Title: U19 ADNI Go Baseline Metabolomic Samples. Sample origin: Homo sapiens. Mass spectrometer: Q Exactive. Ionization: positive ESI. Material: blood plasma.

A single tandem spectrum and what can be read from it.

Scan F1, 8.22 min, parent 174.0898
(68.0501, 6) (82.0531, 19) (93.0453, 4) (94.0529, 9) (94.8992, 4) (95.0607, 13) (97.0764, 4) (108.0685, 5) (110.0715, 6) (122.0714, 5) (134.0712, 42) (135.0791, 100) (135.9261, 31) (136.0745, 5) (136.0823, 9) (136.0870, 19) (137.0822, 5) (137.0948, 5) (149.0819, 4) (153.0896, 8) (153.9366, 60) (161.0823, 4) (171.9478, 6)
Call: Small ions: 134.0712 C7H8N3+, 95.0607 C5H7N2+. Formula: undetermined. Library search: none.
